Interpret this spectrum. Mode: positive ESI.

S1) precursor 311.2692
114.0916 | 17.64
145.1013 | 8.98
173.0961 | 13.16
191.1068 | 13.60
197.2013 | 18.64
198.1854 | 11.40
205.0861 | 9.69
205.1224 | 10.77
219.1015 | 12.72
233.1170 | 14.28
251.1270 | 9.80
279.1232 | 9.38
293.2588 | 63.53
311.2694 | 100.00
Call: Ion formula C18H35N2O2+; adduct and structure open. A better scan would help confirm this. Estimated probability 0.95. Elutes at 7.8 min.
Ranked candidates for C18H34N2O2 [M+H]+: 0.39 1,8-diazacycloicosane-2,9-dione, O=C1CCCCCCCCCCCNC(=O)CCCCCN1 | 0.61 something else
Fragment ions: 114.0916: C6H12NO+ | 145.1013: C11H13+ | 197.2013: C12H25N2+ | 198.1854: C12H24NO+ | 293.2588: C18H33N2O+ (loss of H2O) | 311.2694: C18H35N2O2+ (precursor)

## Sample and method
Source given for the study: environmental samples
Mass spectrometer: Q Exactive
Preparation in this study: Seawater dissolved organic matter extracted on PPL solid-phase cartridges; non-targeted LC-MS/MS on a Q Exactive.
Extract: PPL solid-phase extraction
Setting: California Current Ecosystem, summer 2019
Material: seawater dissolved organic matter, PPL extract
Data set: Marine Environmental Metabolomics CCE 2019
